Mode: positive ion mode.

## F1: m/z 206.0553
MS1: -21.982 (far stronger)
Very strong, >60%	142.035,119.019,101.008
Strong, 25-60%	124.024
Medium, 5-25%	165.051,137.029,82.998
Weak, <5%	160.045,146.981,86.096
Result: Ion formula probably C5H14NNaO4P+. tR 810 s. Collision energy 35.

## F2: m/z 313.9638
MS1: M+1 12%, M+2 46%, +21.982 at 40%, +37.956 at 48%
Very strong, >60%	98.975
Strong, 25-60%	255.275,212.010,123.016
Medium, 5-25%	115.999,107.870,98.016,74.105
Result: No annotation. tR 845 s. Collision energy 35.

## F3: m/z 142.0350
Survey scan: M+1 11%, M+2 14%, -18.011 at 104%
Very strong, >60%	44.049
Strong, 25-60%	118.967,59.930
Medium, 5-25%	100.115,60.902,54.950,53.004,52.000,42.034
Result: No confident match or formula. tR 817 s. Collision energy 35.

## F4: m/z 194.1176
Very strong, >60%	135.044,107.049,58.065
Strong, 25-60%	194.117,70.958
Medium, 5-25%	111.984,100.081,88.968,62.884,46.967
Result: Neutral losses: C3H9N to 135.044. By mass alone: 107.049 C7H7O+, 58.065 C3H8N+. tR 882 s. Collision energy 35.

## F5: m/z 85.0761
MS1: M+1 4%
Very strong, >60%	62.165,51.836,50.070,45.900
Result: Composition C4H9N2+; not identified further. Possibly formed in the source. Much of the strong signal is not assigned to this ion. tR 924 s. Collision energy 35.

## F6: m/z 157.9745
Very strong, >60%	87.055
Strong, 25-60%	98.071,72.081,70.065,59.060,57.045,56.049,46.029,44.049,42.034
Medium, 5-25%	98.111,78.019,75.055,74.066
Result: Not annotated. tR 900 s. Collision energy 35.

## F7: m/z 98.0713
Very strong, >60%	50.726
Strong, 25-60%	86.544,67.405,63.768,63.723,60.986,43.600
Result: Composition C4H8N3+; not identified further. A better scan would help confirm this. Much of the strong signal is not assigned to this ion. tR 924 s. Collision energy 35.

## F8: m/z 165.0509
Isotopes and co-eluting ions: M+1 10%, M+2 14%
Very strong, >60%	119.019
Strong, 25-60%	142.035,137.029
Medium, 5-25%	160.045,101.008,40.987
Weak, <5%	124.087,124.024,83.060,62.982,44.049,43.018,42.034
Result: Likely magnesium adduct ion: MgC6H9N2O2+. Estimated probability 0.65. tR 923 s. Collision energy 35.

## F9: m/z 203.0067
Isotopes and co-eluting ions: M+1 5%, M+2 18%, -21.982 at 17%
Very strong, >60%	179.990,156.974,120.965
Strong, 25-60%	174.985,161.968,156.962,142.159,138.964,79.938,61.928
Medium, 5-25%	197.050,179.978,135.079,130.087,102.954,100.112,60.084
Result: Reads as inorganic or metal-containing ion. Estimated probability 0.80. tR 810 s. Collision energy 35.

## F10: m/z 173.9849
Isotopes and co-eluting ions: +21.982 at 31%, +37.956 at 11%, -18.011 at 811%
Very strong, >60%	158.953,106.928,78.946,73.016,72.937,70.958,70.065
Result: Reads as inorganic or metal-containing ion. Estimated probability 0.65. tR 832 s. Collision energy 35.

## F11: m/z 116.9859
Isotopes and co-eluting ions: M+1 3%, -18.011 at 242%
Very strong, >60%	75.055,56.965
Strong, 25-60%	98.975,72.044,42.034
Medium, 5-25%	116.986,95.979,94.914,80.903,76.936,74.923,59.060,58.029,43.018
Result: Neutral losses: H2O to 98.975, C2H4O2 to 56.965. By mass alone: 43.018 C2H3O+. tR 923 s. Collision energy 35.

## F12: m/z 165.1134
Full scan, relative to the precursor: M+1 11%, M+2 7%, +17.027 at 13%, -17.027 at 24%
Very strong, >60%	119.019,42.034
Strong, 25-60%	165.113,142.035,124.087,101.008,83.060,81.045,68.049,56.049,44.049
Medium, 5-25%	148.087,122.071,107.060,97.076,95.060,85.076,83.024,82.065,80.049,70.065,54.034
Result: Composition C8H13N4+; not identified further. This ion alone may not settle the call. Estimated probability 0.96. tR 920 s. Collision energy 35.
Fragment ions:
- 42.034 C2H4N+
- 44.049 C2H6N+
- 54.034 C3H4N+
- 56.049 C3H6N+
- 68.049 C4H6N+
- 70.065 C4H8N+
- 80.049 C5H6N+
- 81.045 C4H5N2+
- 82.065 C5H8N+
- 83.060 C4H7N2+
- 85.076 C4H9N2+
- 95.060 C5H7N2+
- 97.076 C5H9N2+
- 107.060 C6H7N2+
- 122.071 C6H8N3+
- 124.087 C6H10N3+
- 148.087 C8H10N3+
- 165.113 precursor

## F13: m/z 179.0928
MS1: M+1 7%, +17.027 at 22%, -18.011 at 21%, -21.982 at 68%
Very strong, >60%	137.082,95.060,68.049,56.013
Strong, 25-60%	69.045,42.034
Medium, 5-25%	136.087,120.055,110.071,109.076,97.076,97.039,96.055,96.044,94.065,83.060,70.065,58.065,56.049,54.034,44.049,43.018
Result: Likely formula C8H10N4O ([M+H]+, ion C8H11N4O+). Estimated probability 0.81. tR 918 s. Collision energy 35.
Fragment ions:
- 42.034 C2H4N+
- 43.018 C2H3O+
- 44.049 C2H6N+
- 54.034 C3H4N+
- 56.013 C2H2NO+
- 56.049 C3H6N+
- 58.065 C3H8N+
- 68.049 C4H6N+
- 69.045 C3H5N2+
- 70.065 C4H8N+
- 83.060 C4H7N2+
- 94.065 C6H8N+
- 95.060 C5H7N2+
- 96.044 C5H6NO+
- 96.055 C4H6N3+
- 97.039 C4H5N2O+
- 97.076 C5H9N2+
- 109.076 C6H9N2+
- 110.071 C5H8N3+
- 120.055 C6H6N3+
- 136.087 C7H10N3+
- 137.082 C6H9N4+

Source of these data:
Source: Homo sapiens
MS platform: Thermo Orbitrap Fusion Lumos Tribrid
Sample: treatment: untreated control; material: CAR-T cells; health: leukemia, short-term responder to CD19 CAR T therapy; method: HILIC positive mode; outcome: Short term responders
Project: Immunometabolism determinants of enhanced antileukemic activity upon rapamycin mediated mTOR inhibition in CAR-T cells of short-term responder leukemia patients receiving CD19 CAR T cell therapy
